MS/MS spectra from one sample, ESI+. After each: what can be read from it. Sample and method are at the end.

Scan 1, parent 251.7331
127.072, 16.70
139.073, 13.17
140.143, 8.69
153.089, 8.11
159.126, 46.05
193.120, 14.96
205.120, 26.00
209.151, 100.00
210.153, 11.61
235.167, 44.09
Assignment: Not annotated. Eluted at 793 s.

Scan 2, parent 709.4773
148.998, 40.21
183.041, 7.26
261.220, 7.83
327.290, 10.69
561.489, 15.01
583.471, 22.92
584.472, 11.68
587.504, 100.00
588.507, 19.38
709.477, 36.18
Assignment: Candidate ion formulas, none certain: C38H71NaO8P+ (100% of fragment height). Eluted at 783 s.

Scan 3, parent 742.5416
148.997, 92.97
167.006, 9.19
465.242, 17.22
469.271, 5.87 C25H42O6P+
573.484, 5.54 C37H65O4+
599.502, 63.18 C39H67O4+
600.509, 14.27 C35H71NO4P+
621.486, 100.00 C34H70O7P+
622.486, 7.72
639.490, 4.99
Assignment: Tentatively CCCCCC=CCC=CCCCCCCCC(=O)OCC(COP(=O)(O)OCC)OC(=O)CCCCCCCC=CCC=CCCCCC or a related isomer (C41H73O8P, [M+NH4]+). (p = 0.61). Eluted at 751 s.
Structure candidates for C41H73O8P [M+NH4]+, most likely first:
  CCCCCC=CCC=CCCCCCCCC(=O)OCC(COP(=O)(O)OCC)OC(=O)CCCCCCCC=CCC=CCCCCC: 61%
  CCCC=CCC=CCCCCCCCC(=O)OCC(COP(=O)(O)OCC)OC(=O)CCCCCCCCCC=CCC=CCCCCC: 3%
  none of these: 36%

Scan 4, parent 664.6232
262.253, 35.69 C18H32N+
280.263, 38.50 C18H34NO+
298.274, 53.22 C18H36NO2+
299.279, 10.59
316.286, 30.86 C18H38NO3+
628.599, 13.95 C42H78NO2+ (2 H2O lost)
646.615, 100.00 C42H80NO3+ (H2O lost)
647.617, 43.65
648.617, 9.34
664.624, 28.17 precursor
Assignment: Likely formula C42H81NO4 ([M+H]+, ion C42H82NO4+). (p = 0.88). Eluted at 774 s.

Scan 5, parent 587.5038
81.070, 6.12 C6H9+
95.085, 11.95 C7H11+
107.086, 5.78 C8H11+
109.101, 9.68 C8H13+
121.101, 14.32 C9H13+
123.116, 6.23 C9H15+
135.118, 9.30 C10H15+
149.133, 5.28 C11H17+
261.220, 9.41 C18H29O+
587.504, 100.00 precursor
Assignment: Likely formula C38H68O5 ([M+H-H2O]+, ion C38H67O4+). (p = 0.76). Eluted at 787 s.

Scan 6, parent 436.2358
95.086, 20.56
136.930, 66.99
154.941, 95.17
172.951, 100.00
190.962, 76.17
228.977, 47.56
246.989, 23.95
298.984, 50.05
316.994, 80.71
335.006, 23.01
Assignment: By mass alone: 95.086 C7H11+. Eluted at 793 s.

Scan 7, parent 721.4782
148.998, 53.52 C2H7NaO4P+
261.220, 9.92
339.289, 9.50
573.488, 17.49
574.491, 8.04
595.471, 37.94
596.475, 17.19
599.505, 100.00 C37H68NaO4+
600.508, 26.39
721.479, 50.88 precursor
Assignment: Likely formula C39H71O8P ([M+Na]+, ion C39H71NaO8P+). Likely class: Glycerophospholipids. (p = 0.87). Eluted at 742 s.
Structure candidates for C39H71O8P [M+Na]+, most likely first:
  CCC=CCC=CCC=CCCCCCCCC(=O)OC(COC(=O)CCCCCCCCCCCCCCC)COP(=O)(O)OCC: 30%
  CCCCCC=CCCCCCCCC(=O)OCC(COP(=O)(O)OCC)OC(=O)CCCCCCCC=CCC=CCCCCCC: 5%
  CCC=CCC=CCC=CCCCCCCCCCC(=O)OC(COC(=O)CCCCCCCCCCCCC)COP(=O)(O)OCC: 4%
  none of these: 61%

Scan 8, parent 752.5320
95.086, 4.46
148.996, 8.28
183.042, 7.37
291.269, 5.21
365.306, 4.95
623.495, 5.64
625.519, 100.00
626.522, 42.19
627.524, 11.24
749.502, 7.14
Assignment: Candidate ion formulas, none certain: C42H74NO10+ (95% of fragment height). Eluted at 783 s.

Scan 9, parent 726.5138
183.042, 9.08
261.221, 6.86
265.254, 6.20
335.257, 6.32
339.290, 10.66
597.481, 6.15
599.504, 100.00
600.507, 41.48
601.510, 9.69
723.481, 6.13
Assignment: Tentatively CCC=CCC=CCC=CCC=CCCCCCCCCCCC(=O)OC(COC(=O)CCCCCCCCCCC)COP(=O)(O)OCC or a related isomer (C41H73O8P, [M+H]+). Likely class: Glycerophospholipids. The selected precursor is its M+1 isotope peak. (p = 0.51). Eluted at 772 s.

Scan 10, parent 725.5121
135.117, 7.42 C10H15+
148.997, 13.44
183.041, 8.65 C5H12O5P+
261.221, 8.03 C18H29O+
339.289, 11.16 C21H39O3+
596.472, 11.81
599.504, 100.00 C39H67O4+
600.507, 42.24
601.509, 9.34
722.482, 13.79
Assignment: Tentatively CCCCCC=CCC=CCCCCCCCC(=O)OCC(COP(=O)(O)OCC)OC(=O)CCCCCCCC=CCC=CCCCCC or a related isomer (C41H73O8P, [M+H]+). Likely class: Glycerophospholipids. (p = 0.56). Eluted at 767 s.
Structure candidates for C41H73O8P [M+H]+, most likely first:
  CCCCCC=CCC=CCCCCCCCC(=O)OCC(COP(=O)(O)OCC)OC(=O)CCCCCCCC=CCC=CCCCCC: 56%
  CCC=CCC=CCC=CCCCCCCCCCC(=O)OC(COC(=O)CCCCCCCC=CCCCCCC)COP(=O)(O)OCC: 15%
  none of these: 29%

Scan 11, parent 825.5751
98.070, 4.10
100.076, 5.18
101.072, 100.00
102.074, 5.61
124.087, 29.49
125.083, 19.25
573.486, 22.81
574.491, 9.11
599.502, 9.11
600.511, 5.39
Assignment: By mass alone: 101.072 C4H9N2O+, 100.076 C5H10NO+. Eluted at 748 s.

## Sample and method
Source given for the study: food metagenome
Instrument: maXis
Preparation in this study: Samples extracted in ethanol following FoodOmics protocols; C18 reversed-phase UHPLC with Bruker maXis Impact QTOF, positive polarity, LC-MS and LC-MS/MS.
Sample metadata: treatment: raw; material: brussel sprout; extract: ethanol; method: C18 RP-UHPLC, maXis Impact QTOF, positive mode
Dataset: Qiime2 Metabolomics Plugin - Tutorial - Categorical Data
